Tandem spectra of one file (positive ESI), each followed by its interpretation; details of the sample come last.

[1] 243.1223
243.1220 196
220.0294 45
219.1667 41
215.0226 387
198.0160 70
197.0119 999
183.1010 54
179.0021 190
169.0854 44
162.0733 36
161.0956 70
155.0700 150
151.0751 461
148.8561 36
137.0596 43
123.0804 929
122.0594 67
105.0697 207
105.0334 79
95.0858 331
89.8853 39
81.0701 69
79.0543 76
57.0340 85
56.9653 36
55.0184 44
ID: Ion formula C12H19O5+; adduct and structure open. A better scan would help confirm this. Confidence 0.91. Elutes at 3.0 min.
Annotated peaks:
  243.1220 C12H19O5+ (precursor)
  183.1010 C10H15O3+
  169.0854 C9H13O3+
  161.0956 C11H13O+
  155.0700 C8H11O3+
  151.0751 C9H11O2+
  137.0596 C8H9O2+
  123.0804 C8H11O+
  105.0697 C8H9+
  105.0334 C7H5O+
  95.0858 C7H11+
  81.0701 C6H9+
  79.0543 C6H7+
  57.0340 C3H5O+
  55.0184 C3H3O+

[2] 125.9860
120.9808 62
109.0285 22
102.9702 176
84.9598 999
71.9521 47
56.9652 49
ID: Reads as calcium adduct ion (CaC3H4NO2+). Confidence 0.65. Elutes at 3.0 min.

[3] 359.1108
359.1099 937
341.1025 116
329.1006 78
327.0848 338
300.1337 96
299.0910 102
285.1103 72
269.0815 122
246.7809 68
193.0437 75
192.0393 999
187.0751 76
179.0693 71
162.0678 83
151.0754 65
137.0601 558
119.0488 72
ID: Mass differences fit CH4O to 327.0848, C2H4O2 to 299.0910. Fragments with one fitting formula: 151.0754 C9H11O2+, 137.0601 C8H9O2+. Elutes at 3.0 min.

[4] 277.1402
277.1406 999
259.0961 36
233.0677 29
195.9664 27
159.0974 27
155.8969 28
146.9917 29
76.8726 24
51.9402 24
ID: Ion formula probably C14H22NaO4+. This ion alone may not settle the call. Elutes at 3.0 min.

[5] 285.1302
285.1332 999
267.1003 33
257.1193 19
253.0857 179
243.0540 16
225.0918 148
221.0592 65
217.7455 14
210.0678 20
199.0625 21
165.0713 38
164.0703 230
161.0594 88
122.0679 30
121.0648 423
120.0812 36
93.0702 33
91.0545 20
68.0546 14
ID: Fragments with one fitting formula: 121.0648 C8H9O+, 93.0702 C7H9+. Elutes at 3.0 min.

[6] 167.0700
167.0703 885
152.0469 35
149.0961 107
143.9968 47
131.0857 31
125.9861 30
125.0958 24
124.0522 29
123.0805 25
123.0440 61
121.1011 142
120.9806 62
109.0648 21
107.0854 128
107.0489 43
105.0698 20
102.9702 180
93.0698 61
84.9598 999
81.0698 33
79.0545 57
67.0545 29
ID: Ion formula C9H11O3+; adduct and structure open. Much of the strong signal is not assigned to this ion. Elutes at 3.0 min.

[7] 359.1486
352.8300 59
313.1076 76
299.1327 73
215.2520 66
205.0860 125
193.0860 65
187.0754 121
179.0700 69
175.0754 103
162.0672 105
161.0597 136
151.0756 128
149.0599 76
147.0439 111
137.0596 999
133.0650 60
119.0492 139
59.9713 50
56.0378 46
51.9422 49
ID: [M+H-H2O]+ of C20H24O7; best candidate, uncertain: COc1cc(C(O)C(CO)Oc2ccc(C=CCO)cc2OC)ccc1O. Confidence 0.56. Elutes at 3.1 min.
Annotated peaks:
  313.1076 C18H17O5+
  205.0860 C12H13O3+
  193.0860 C11H13O3+
  187.0754 C12H11O2+
  179.0700 C10H11O3+
  175.0754 C11H11O2+
  162.0672 C10H10O2+•
  161.0597 C10H9O2+
  151.0756 C9H11O2+
  149.0599 C9H9O2+
  147.0439 C9H7O2+
  137.0596 C8H9O2+
  133.0650 C9H9O+
  119.0492 C8H7O+
Possible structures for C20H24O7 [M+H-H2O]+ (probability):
  COc1cc(C(O)C(CO)Oc2ccc(C=CCO)cc2OC)ccc1O 0.56
  other 0.44

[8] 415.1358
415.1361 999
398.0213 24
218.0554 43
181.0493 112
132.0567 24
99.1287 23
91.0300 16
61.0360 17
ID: Ion formula probably C20H24NaO8+. Confidence 0.81. Elutes at 3.1 min.
Annotated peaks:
  415.1361 C20H24NaO8+ (precursor)
  218.0554 C10H11NaO4+•
  181.0493 C9H9O4+
  132.0567 C9H8O+•

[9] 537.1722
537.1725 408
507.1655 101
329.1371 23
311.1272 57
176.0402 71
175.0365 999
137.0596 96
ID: C27H30NaO10+; most likely C27H30O10 as [M+Na]+. No structure assigned. Confidence 0.86. Elutes at 3.1 min.
Annotated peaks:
  537.1725 C27H30NaO10+ (precursor)
  311.1272 C19H19O4+
  175.0365 C8H8NaO3+
  137.0596 C8H9O2+
Possible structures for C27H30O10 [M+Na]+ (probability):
  COc1cc(C(CO)C(=O)c2ccc(OC(CO)C(O)c3ccc(O)c(OC)c3)c(OC)c2)ccc1O 0.23
  other 0.77

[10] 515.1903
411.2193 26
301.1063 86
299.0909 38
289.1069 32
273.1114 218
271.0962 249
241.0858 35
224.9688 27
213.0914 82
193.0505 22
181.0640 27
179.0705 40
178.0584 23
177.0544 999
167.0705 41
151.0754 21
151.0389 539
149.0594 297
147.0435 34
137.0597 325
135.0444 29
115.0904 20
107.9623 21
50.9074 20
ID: [M+H]+ of C27H30O10; a weak lead is COc1cc(C(CO)C(=O)c2ccc(OC(CO)C(O)c3ccc(O)c(OC)c3)c(OC)c2)ccc1O or something close to it. Confidence 0.50. Elutes at 3.1 min.
Annotated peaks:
  301.1063 C17H17O5+
  273.1114 C16H17O4+
  271.0962 C16H15O4+
  213.0914 C14H13O2+
  179.0705 C10H11O3+
  177.0544 C10H9O3+
  167.0705 C9H11O3+
  151.0389 C8H7O3+
  149.0594 C9H9O2+
  137.0597 C8H9O2+
Possible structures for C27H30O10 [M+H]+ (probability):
  COc1cc(C(CO)C(=O)c2ccc(OC(CO)C(O)c3ccc(O)c(OC)c3)c(OC)c2)ccc1O 0.34
  other 0.66

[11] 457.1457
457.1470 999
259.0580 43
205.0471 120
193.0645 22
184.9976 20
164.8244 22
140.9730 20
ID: Ion formula probably C22H26NaO9+. Confidence 0.74. Elutes at 3.1 min.
Annotated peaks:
  457.1470 C22H26NaO9+ (precursor)
  259.0580 C12H12NaO5+
  205.0471 C9H10NaO4+
  193.0645 C14H9O+

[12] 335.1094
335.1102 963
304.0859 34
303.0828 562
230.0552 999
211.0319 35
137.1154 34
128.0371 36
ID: Ion formula probably C15H20NaO7+. Confidence 0.68. Elutes at 3.1 min.
Annotated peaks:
  335.1102 C15H20NaO7+ (precursor)
  303.0828 C14H16NaO6+
  230.0552 C11H11NaO4+•

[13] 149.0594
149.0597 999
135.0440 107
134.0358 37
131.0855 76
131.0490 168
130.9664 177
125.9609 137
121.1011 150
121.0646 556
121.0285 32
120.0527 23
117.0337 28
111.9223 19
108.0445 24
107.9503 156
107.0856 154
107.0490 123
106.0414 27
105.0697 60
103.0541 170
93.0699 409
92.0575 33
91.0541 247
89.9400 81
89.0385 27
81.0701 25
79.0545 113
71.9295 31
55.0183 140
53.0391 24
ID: Ion formula C9H9O2+; adduct and structure open. A better scan would help confirm this. Confidence 0.98. Elutes at 3.2 min.
Annotated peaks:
  149.0597 C9H9O2+ (precursor)
  135.0440 C8H7O2+
  131.0490 C9H7O+
  121.0646 C8H9O+
  121.0285 C7H5O2+
  117.0337 C8H5O+
  107.0490 C7H7O+
  105.0697 C8H9+
  103.0541 C8H7+
  93.0699 C7H9+
  91.0541 C7H7+
  89.0385 C7H5+
  79.0545 C6H7+
  55.0183 C3H3O+
  53.0391 C4H5+

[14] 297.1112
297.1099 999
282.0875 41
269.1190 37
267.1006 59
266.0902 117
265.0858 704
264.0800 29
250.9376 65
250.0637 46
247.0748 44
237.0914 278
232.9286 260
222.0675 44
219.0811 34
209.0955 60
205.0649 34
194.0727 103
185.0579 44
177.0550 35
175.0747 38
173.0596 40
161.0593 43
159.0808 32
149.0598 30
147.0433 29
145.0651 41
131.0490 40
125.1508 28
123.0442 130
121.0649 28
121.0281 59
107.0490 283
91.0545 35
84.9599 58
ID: Mass differences fit CH4O to 265.0858, C2H4O2 to 237.0914. Ranked ion formulas (unconfirmed): C18H17O4+, score 0.88. If C18H17O4+: fragment formulas: 267.1006 C17H15O3+, 265.0858 C17H13O3+, 247.0748 C17H11O2+, 237.0914 C16H13O2+, 219.0811 C16H11O+, 209.0955 C15H13O+, 205.0649 C15H9O+, 177.0550 C10H9O3+, 175.0747 C11H11O2+, 173.0596 C11H9O2+, 161.0593 C10H9O2+, 159.0808 C11H11O+, 149.0598 C9H9O2+, 147.0433 C9H7O2+, 145.0651 C10H9O+, 131.0490 C9H7O+, 123.0442 C7H7O2+, 121.0281 C7H5O2+, 107.0490 C7H7O+, 91.0545 C7H7+. Elutes at 3.2 min.

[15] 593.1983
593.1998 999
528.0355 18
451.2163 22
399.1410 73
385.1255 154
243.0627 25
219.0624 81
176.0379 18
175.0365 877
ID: C30H34NaO11+; most likely C30H34O11 as [M+Na]+. No structure assigned. Confidence 0.85. Elutes at 3.3 min.
Annotated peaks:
  593.1998 C30H34NaO11+ (precursor)
  399.1410 C20H24NaO7+
  385.1255 C19H22NaO7+
  219.0624 C10H12NaO4+
  175.0365 C8H8NaO3+

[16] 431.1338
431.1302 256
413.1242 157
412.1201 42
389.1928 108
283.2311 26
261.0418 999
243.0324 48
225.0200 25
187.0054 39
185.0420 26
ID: Mass differences fit H2O to 413.1242. Ranked ion formulas (unconfirmed): C20H25ClN2NaO5+, score 0.08. Elutes at 3.3 min.

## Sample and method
Mass spectrometer: Q Exactive
Preparation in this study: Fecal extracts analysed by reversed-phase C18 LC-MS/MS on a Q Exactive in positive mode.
Run type: medium control
Project: ONR Primary - Rat - fecal
Tags: ONR, Stool, metabolomics, sleep, GNPS
Accession: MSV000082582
